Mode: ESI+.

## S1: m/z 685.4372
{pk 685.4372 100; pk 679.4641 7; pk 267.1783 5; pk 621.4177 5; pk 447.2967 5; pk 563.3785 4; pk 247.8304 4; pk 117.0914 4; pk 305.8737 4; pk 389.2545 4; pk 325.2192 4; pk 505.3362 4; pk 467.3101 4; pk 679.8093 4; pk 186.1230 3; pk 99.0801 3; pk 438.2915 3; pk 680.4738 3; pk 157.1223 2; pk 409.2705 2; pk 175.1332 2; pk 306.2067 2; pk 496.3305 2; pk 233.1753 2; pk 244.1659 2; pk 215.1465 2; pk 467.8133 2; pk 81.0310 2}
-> Best ion formula, uncertain: C42H63NaO4P+. This ion alone may not settle the call. Observed at 10.3 min.

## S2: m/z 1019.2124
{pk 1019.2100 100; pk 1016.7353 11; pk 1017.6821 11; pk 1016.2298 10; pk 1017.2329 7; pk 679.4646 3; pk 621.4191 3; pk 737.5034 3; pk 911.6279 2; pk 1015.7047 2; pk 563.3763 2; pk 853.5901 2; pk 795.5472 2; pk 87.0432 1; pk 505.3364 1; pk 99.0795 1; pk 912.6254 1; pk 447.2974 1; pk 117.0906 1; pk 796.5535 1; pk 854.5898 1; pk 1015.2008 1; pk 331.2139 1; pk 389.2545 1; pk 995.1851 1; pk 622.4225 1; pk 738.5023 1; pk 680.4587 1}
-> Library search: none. Formula: undetermined. Fragments with one fitting formula: 117.0906 C6H13O2+, 87.0432 C4H7O2+. Observed at 10.3 min.

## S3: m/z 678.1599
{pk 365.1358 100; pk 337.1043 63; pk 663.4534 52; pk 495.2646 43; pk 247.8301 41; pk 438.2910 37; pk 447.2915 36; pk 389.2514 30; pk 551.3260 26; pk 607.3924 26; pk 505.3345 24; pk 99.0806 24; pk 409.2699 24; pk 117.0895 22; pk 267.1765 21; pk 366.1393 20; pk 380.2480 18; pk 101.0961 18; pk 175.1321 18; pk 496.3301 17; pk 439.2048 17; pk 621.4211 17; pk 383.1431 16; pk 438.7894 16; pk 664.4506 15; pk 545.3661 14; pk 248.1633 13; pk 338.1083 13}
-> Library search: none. Formula: undetermined. Fragments with one fitting formula: 101.0961 C6H13O+, 99.0806 C6H11O+. Observed at 10.3 min.

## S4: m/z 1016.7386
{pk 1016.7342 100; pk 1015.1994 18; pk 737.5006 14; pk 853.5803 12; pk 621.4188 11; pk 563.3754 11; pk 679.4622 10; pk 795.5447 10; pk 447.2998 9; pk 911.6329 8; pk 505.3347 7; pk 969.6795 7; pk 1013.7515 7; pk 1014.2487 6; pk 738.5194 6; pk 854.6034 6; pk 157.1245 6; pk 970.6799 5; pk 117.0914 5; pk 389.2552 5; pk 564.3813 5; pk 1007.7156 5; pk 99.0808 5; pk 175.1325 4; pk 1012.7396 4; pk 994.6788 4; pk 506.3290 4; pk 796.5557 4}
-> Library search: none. Formula: undetermined. Fragments with one fitting formula: 117.0914 C6H13O2+, 99.0808 C6H11O+. Observed at 10.3 min.

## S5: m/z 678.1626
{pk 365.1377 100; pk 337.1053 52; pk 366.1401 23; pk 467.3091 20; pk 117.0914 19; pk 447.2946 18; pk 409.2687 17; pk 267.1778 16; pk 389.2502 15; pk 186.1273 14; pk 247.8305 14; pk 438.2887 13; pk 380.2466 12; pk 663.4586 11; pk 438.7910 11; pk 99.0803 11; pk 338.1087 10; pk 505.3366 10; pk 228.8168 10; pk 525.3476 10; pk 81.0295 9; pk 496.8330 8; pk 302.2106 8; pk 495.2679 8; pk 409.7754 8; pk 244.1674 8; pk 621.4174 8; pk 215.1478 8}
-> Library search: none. Formula: undetermined. Fragments with one fitting formula: 117.0914 C6H13O2+, 99.0803 C6H11O+. Observed at 10.4 min.

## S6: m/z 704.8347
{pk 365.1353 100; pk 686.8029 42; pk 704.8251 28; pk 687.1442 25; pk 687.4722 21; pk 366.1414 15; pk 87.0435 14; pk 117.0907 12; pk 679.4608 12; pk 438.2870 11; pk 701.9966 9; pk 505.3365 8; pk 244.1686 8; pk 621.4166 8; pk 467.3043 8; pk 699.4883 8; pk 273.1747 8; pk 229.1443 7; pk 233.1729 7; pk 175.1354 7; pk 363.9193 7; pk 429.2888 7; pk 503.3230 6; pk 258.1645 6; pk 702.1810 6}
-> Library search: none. Formula: undetermined. Fragments with one fitting formula: 117.0907 C6H13O2+, 87.0435 C4H7O2+. Observed at 10.4 min.

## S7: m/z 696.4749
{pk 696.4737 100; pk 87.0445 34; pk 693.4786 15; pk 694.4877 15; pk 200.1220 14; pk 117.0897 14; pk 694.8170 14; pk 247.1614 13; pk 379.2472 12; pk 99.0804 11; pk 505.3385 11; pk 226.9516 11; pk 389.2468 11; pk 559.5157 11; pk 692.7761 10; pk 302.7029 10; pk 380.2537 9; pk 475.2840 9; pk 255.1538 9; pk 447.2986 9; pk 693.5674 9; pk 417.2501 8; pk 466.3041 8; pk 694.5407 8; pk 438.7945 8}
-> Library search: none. Formula: undetermined. Fragments with one fitting formula: 99.0804 C6H11O+, 87.0445 C4H7O2+. Observed at 10.4 min.

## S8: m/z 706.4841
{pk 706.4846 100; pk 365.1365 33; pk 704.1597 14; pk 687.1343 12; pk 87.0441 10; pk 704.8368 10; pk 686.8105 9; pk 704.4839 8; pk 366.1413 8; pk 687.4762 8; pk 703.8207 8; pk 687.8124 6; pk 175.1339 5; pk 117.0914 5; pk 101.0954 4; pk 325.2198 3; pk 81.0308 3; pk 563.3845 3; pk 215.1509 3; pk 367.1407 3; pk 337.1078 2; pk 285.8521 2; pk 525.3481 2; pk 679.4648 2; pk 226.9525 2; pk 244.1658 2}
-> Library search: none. Formula: undetermined. Fragments with one fitting formula: 117.0914 C6H13O2+, 87.0441 C4H7O2+. Observed at 10.4 min.

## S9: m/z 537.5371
{pk 282.2788 100 C18H36NO+; pk 537.5315 53 precursor; pk 299.3060 16 C18H39N2O+; pk 283.2831 14; pk 281.2986 12; pk 187.1219 6; pk 300.3083 6; pk 340.2809 3; pk 369.3250 2; pk 355.3076 2; pk 284.2861 2}
-> Tentatively N-[2-(hexadecanoylamino)ethyl]hexadecanamide, CCCCCCCCCCCCCCCC(=O)NCCNC(=O)CCCCCCCCCCCCCCC or a related isomer (C34H68N2O2, [M+H]+). A better scan would help confirm this. Confidence 0.69. Observed at 10.4 min.
Candidates for C34H68N2O2 [M+H]+, with the chance of each: 0.69 N-[2-(hexadecanoylamino)ethyl]hexadecanamide, CCCCCCCCCCCCCCCC(=O)NCCNC(=O)CCCCCCCCCCCCCCC; 0.31 not listed

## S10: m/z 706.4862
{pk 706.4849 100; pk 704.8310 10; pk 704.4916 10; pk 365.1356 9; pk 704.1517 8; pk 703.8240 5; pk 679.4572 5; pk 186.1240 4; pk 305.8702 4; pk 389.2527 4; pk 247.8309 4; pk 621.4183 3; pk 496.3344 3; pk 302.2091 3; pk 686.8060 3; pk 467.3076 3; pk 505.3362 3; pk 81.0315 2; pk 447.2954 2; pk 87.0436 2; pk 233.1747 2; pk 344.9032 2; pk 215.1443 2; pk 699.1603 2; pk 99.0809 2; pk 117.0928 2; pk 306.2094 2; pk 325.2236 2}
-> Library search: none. Formula: undetermined. Fragments with one fitting formula: 99.0809 C6H11O+, 87.0436 C4H7O2+. Observed at 10.5 min.

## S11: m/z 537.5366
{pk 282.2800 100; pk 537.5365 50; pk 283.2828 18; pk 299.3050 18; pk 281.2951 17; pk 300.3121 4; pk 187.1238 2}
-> The ion is C34H69N2O2+. A better scan would help confirm this. Observed at 10.5 min.

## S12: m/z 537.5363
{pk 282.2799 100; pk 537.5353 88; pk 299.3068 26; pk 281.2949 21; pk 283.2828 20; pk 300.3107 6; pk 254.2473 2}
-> The ion is C34H69N2O2+. Observed at 10.5 min.

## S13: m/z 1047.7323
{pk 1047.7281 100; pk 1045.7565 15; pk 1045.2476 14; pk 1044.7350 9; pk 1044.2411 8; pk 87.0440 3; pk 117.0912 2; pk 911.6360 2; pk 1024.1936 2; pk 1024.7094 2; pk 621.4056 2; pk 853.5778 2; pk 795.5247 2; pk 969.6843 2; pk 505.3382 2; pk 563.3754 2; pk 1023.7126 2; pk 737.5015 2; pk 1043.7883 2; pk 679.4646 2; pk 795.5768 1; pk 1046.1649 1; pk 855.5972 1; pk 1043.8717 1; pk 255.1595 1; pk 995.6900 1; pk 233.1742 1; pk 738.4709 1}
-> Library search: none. Formula: undetermined. Neutral losses: C6H6 to 969.6843. Fragments with one fitting formula: 117.0912 C6H13O2+, 87.0440 C4H7O2+. Observed at 10.5 min.

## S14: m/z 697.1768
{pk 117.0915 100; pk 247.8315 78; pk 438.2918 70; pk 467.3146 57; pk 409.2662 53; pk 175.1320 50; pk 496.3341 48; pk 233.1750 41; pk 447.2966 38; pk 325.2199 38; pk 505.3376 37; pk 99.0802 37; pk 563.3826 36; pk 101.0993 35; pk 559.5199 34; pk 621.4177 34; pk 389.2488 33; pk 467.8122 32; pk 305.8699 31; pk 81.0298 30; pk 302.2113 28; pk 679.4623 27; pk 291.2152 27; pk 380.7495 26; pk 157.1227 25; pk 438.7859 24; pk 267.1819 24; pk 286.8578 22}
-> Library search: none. Formula: undetermined. Fragments with one fitting formula: 117.0915 C6H13O2+, 99.0802 C6H11O+. Observed at 10.5 min.

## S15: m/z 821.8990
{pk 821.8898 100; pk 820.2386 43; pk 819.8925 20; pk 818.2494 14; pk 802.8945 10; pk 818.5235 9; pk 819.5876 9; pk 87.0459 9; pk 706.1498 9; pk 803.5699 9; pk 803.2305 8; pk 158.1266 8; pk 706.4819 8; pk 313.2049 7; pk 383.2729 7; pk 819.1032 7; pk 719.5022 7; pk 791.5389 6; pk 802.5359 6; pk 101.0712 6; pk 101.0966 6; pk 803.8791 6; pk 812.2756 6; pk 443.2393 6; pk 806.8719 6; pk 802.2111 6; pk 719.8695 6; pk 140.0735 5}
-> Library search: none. Formula: undetermined. Fragments with one fitting formula: 101.0966 C6H13O+, 101.0712 C4H9N2O+. Observed at 10.6 min.

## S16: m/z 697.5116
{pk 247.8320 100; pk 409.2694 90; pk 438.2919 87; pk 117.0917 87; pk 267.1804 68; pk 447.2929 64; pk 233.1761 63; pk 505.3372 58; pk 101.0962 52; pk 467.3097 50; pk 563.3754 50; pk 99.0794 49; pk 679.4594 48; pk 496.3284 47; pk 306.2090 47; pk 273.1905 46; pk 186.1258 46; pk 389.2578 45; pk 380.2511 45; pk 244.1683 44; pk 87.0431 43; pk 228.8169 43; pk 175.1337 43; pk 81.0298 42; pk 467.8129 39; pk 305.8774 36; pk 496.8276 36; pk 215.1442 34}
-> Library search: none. Formula: undetermined. Fragments with one fitting formula: 101.0962 C6H13O+. Observed at 10.6 min.

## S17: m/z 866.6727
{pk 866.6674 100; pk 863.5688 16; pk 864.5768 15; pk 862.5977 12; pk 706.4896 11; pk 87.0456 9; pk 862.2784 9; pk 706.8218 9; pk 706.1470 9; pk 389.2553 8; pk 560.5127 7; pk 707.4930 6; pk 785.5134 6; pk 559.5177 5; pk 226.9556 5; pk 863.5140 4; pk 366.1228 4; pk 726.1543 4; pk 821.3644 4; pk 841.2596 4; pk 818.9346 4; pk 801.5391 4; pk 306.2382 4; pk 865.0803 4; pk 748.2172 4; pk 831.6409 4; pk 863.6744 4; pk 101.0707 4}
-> Best ion formula, uncertain: C48H93NNaO10+. This ion alone may not settle the call. Observed at 10.6 min.

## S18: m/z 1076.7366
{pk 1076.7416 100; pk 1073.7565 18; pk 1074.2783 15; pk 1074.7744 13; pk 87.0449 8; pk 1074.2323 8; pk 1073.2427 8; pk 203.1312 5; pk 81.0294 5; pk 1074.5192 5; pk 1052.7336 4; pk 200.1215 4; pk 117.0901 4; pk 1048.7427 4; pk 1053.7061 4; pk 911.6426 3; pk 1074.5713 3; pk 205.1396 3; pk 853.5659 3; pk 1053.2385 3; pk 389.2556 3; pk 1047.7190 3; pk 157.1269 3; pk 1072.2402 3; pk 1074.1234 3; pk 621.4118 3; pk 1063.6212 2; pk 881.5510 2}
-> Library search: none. Formula: undetermined. Neutral losses: CO to 1048.7427. Observed at 10.7 min.

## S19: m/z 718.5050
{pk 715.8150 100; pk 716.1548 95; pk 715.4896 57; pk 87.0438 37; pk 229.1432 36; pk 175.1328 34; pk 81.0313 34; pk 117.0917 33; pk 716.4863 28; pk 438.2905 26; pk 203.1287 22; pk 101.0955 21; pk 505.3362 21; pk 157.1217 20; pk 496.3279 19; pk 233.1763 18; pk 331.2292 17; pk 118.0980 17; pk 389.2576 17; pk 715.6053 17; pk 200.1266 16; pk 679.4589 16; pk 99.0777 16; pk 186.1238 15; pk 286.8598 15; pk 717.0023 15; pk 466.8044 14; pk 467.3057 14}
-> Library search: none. Formula: undetermined. Fragments with one fitting formula: 118.0980 C4H12N3O+, 87.0438 C4H7O2+. Observed at 10.7 min.

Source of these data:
Sample origin: Homo sapiens
Acquired on: maXis
Run details: material: feces
Dataset: Danone fermentation study
